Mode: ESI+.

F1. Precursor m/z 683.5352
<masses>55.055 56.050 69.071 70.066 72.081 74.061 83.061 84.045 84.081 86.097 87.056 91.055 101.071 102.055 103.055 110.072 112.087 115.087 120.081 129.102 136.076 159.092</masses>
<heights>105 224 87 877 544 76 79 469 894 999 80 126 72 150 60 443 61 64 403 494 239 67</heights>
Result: Fragments with one fitting formula: 159.092 C10H11N2+, 120.081 C8H10N+, 115.087 C5H11N2O+, 110.072 C5H8N3+, 103.055 C8H7+, 102.055 C4H8NO2+, 101.071 C4H9N2O+, 91.055 C7H7+, 87.056 C3H7N2O+, 86.097 C5H12N+, 84.081 C5H10N+, 84.045 C4H6NO+, 83.061 C4H7N2+, 74.061 C3H8NO+, 72.081 C4H10N+, 70.066 C4H8N+, 69.071 C5H9+, 56.050 C3H6N+, 55.055 C4H7+. Formula: undetermined. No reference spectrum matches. Elutes at 5.8 min.

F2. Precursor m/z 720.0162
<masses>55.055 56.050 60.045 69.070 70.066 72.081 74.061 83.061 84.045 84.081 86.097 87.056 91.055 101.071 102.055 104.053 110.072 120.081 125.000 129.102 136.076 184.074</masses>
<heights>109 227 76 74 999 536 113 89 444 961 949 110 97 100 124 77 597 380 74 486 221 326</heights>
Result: Fragments with one fitting formula: 120.081 C8H10N+, 110.072 C5H8N3+, 102.055 C4H8NO2+, 101.071 C4H9N2O+, 91.055 C7H7+, 87.056 C3H7N2O+, 86.097 C5H12N+, 84.081 C5H10N+, 84.045 C4H6NO+, 83.061 C4H7N2+, 74.061 C3H8NO+, 72.081 C4H10N+, 70.066 C4H8N+, 69.070 C5H9+, 60.045 C2H6NO+, 56.050 C3H6N+, 55.055 C4H7+. Formula: undetermined. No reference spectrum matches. Elutes at 5.8 min.

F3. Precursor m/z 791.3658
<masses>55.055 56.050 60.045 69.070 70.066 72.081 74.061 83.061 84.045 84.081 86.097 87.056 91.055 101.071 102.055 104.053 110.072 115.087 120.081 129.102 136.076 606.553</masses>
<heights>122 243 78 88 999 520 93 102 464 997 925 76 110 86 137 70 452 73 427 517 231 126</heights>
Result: Fragments with one fitting formula: 120.081 C8H10N+, 115.087 C5H11N2O+, 110.072 C5H8N3+, 102.055 C4H8NO2+, 101.071 C4H9N2O+, 91.055 C7H7+, 87.056 C3H7N2O+, 86.097 C5H12N+, 84.081 C5H10N+, 84.045 C4H6NO+, 83.061 C4H7N2+, 74.061 C3H8NO+, 72.081 C4H10N+, 70.066 C4H8N+, 69.070 C5H9+, 60.045 C2H6NO+, 56.050 C3H6N+, 55.055 C4H7+. Formula: undetermined. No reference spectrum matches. Elutes at 5.9 min.

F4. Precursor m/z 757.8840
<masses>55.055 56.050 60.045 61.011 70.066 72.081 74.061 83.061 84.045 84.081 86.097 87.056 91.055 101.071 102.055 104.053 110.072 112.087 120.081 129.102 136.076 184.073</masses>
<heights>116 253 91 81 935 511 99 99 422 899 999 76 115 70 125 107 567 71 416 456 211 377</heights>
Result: Fragments with one fitting formula: 120.081 C8H10N+, 112.087 C5H10N3+, 110.072 C5H8N3+, 102.055 C4H8NO2+, 101.071 C4H9N2O+, 91.055 C7H7+, 87.056 C3H7N2O+, 86.097 C5H12N+, 84.081 C5H10N+, 84.045 C4H6NO+, 83.061 C4H7N2+, 74.061 C3H8NO+, 72.081 C4H10N+, 70.066 C4H8N+, 60.045 C2H6NO+, 56.050 C3H6N+, 55.055 C4H7+. Formula: undetermined. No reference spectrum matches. Elutes at 5.9 min.

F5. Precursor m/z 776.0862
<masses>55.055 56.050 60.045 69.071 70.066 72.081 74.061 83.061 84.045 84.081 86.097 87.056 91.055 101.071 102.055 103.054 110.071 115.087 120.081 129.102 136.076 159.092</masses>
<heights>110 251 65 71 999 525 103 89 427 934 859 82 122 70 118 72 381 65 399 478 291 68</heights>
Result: Fragments with one fitting formula: 159.092 C10H11N2+, 120.081 C8H10N+, 115.087 C5H11N2O+, 110.071 C5H8N3+, 103.054 C8H7+, 102.055 C4H8NO2+, 101.071 C4H9N2O+, 91.055 C7H7+, 87.056 C3H7N2O+, 86.097 C5H12N+, 84.081 C5H10N+, 84.045 C4H6NO+, 83.061 C4H7N2+, 74.061 C3H8NO+, 72.081 C4H10N+, 70.066 C4H8N+, 69.071 C5H9+, 60.045 C2H6NO+, 56.050 C3H6N+, 55.055 C4H7+. Formula: undetermined. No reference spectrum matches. Elutes at 6.0 min.

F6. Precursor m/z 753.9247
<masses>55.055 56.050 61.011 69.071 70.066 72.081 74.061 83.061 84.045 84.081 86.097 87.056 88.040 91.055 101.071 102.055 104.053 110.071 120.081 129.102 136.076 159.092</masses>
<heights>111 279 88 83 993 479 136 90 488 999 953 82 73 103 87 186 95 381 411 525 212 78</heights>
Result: Fragments with one fitting formula: 159.092 C10H11N2+, 120.081 C8H10N+, 110.071 C5H8N3+, 102.055 C4H8NO2+, 101.071 C4H9N2O+, 91.055 C7H7+, 88.040 C3H6NO2+, 87.056 C3H7N2O+, 86.097 C5H12N+, 84.081 C5H10N+, 84.045 C4H6NO+, 83.061 C4H7N2+, 74.061 C3H8NO+, 72.081 C4H10N+, 70.066 C4H8N+, 69.071 C5H9+, 56.050 C3H6N+, 55.055 C4H7+. Formula: undetermined. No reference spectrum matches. Elutes at 6.0 min.

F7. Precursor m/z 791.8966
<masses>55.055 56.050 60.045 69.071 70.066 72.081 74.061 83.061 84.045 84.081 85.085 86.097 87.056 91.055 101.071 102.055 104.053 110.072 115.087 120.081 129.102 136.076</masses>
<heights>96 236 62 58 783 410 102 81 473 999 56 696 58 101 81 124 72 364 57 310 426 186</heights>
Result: Fragments with one fitting formula: 120.081 C8H10N+, 115.087 C5H11N2O+, 110.072 C5H8N3+, 102.055 C4H8NO2+, 101.071 C4H9N2O+, 91.055 C7H7+, 87.056 C3H7N2O+, 86.097 C5H12N+, 84.081 C5H10N+, 84.045 C4H6NO+, 83.061 C4H7N2+, 74.061 C3H8NO+, 72.081 C4H10N+, 70.066 C4H8N+, 69.071 C5H9+, 60.045 C2H6NO+, 56.050 C3H6N+, 55.055 C4H7+. Formula: undetermined. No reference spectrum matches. Elutes at 6.0 min.

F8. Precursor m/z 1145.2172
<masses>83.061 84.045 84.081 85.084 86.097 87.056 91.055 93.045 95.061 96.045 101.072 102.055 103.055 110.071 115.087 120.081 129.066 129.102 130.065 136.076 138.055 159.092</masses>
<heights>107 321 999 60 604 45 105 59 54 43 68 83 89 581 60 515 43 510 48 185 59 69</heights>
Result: Fragments with one fitting formula: 159.092 C10H11N2+, 120.081 C8H10N+, 115.087 C5H11N2O+, 110.071 C5H8N3+, 103.055 C8H7+, 102.055 C4H8NO2+, 101.072 C4H9N2O+, 95.061 C5H7N2+, 93.045 C5H5N2+, 91.055 C7H7+, 86.097 C5H12N+, 84.081 C5H10N+, 84.045 C4H6NO+, 83.061 C4H7N2+. Formula: undetermined. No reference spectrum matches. Elutes at 6.0 min.

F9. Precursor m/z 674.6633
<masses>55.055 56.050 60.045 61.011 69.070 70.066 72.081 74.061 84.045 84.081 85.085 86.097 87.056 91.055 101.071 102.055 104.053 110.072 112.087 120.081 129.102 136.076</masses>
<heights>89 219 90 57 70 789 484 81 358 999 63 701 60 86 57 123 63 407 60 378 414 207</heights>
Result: Fragments with one fitting formula: 120.081 C8H10N+, 112.087 C5H10N3+, 110.072 C5H8N3+, 102.055 C4H8NO2+, 101.071 C4H9N2O+, 91.055 C7H7+, 87.056 C3H7N2O+, 86.097 C5H12N+, 84.081 C5H10N+, 84.045 C4H6NO+, 74.061 C3H8NO+, 72.081 C4H10N+, 70.066 C4H8N+, 69.070 C5H9+, 60.045 C2H6NO+, 56.050 C3H6N+, 55.055 C4H7+. Formula: undetermined. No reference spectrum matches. Elutes at 6.0 min.

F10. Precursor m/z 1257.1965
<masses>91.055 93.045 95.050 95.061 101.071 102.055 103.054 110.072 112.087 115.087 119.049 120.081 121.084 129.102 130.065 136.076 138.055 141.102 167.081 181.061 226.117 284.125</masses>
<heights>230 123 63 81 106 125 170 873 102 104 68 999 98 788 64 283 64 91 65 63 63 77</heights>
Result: Fragments with one fitting formula: 130.065 C9H8N+, 120.081 C8H10N+, 115.087 C5H11N2O+, 112.087 C5H10N3+, 110.072 C5H8N3+, 103.054 C8H7+, 102.055 C4H8NO2+, 101.071 C4H9N2O+, 95.061 C5H7N2+, 95.050 C6H7O+, 93.045 C5H5N2+, 91.055 C7H7+. Formula: undetermined. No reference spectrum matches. Elutes at 6.0 min.

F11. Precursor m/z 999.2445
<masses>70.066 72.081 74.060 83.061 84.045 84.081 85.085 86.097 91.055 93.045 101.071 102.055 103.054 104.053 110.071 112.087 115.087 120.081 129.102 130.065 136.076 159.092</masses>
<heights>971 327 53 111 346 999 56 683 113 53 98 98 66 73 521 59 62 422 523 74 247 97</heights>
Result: Fragments with one fitting formula: 159.092 C10H11N2+, 130.065 C9H8N+, 120.081 C8H10N+, 115.087 C5H11N2O+, 112.087 C5H10N3+, 110.071 C5H8N3+, 103.054 C8H7+, 102.055 C4H8NO2+, 101.071 C4H9N2O+, 93.045 C5H5N2+, 91.055 C7H7+, 86.097 C5H12N+, 84.081 C5H10N+, 84.045 C4H6NO+, 83.061 C4H7N2+, 74.060 C3H8NO+, 72.081 C4H10N+, 70.066 C4H8N+. Formula: undetermined. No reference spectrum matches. Elutes at 6.0 min.

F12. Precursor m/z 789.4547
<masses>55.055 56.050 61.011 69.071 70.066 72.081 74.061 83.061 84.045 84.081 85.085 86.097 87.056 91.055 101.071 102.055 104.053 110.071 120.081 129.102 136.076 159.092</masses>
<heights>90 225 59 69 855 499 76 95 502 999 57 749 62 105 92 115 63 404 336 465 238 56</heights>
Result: Fragments with one fitting formula: 159.092 C10H11N2+, 120.081 C8H10N+, 110.071 C5H8N3+, 102.055 C4H8NO2+, 101.071 C4H9N2O+, 91.055 C7H7+, 87.056 C3H7N2O+, 86.097 C5H12N+, 84.081 C5H10N+, 84.045 C4H6NO+, 83.061 C4H7N2+, 74.061 C3H8NO+, 72.081 C4H10N+, 70.066 C4H8N+, 69.071 C5H9+, 56.050 C3H6N+, 55.055 C4H7+. Formula: undetermined. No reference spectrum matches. Elutes at 6.0 min.

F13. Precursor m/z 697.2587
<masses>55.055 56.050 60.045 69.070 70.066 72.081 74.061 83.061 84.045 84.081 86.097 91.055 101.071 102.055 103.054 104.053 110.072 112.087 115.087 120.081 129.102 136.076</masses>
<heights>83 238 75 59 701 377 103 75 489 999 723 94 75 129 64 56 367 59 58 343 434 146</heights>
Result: Fragments with one fitting formula: 120.081 C8H10N+, 115.087 C5H11N2O+, 112.087 C5H10N3+, 110.072 C5H8N3+, 103.054 C8H7+, 102.055 C4H8NO2+, 101.071 C4H9N2O+, 91.055 C7H7+, 86.097 C5H12N+, 84.081 C5H10N+, 84.045 C4H6NO+, 83.061 C4H7N2+, 74.061 C3H8NO+, 72.081 C4H10N+, 70.066 C4H8N+, 69.070 C5H9+, 60.045 C2H6NO+, 56.050 C3H6N+, 55.055 C4H7+. Formula: undetermined. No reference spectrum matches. Elutes at 6.1 min.

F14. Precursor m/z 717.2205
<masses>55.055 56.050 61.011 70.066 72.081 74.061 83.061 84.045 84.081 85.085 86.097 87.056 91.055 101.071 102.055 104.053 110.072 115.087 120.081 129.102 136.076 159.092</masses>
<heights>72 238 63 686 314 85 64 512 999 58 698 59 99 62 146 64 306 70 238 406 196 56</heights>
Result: Fragments with one fitting formula: 159.092 C10H11N2+, 120.081 C8H10N+, 115.087 C5H11N2O+, 110.072 C5H8N3+, 102.055 C4H8NO2+, 101.071 C4H9N2O+, 91.055 C7H7+, 87.056 C3H7N2O+, 86.097 C5H12N+, 84.081 C5H10N+, 84.045 C4H6NO+, 83.061 C4H7N2+, 74.061 C3H8NO+, 72.081 C4H10N+, 70.066 C4H8N+, 56.050 C3H6N+, 55.055 C4H7+. Formula: undetermined. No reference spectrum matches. Elutes at 6.1 min.

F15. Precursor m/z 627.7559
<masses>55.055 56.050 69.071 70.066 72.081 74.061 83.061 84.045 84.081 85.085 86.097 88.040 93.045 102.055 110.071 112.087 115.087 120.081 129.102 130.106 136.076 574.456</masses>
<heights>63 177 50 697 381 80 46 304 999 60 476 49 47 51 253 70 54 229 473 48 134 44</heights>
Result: Fragments with one fitting formula: 120.081 C8H10N+, 115.087 C5H11N2O+, 112.087 C5H10N3+, 110.071 C5H8N3+, 102.055 C4H8NO2+, 86.097 C5H12N+, 84.081 C5H10N+, 84.045 C4H6NO+, 74.061 C3H8NO+, 72.081 C4H10N+, 70.066 C4H8N+, 69.071 C5H9+, 56.050 C3H6N+, 55.055 C4H7+. Formula: undetermined. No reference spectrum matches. Elutes at 6.1 min.

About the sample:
Organism or sample type: Golden Syrian hamster
Instrument: Q Exactive Plus
Study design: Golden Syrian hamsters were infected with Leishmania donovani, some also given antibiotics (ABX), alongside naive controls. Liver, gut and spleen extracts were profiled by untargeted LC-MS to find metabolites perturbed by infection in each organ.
Run details: health: infected with Leishmania donovani; treatment: no antibiotics; material: gut; method: C8 column, positive mode, Q Exactive Plus
Data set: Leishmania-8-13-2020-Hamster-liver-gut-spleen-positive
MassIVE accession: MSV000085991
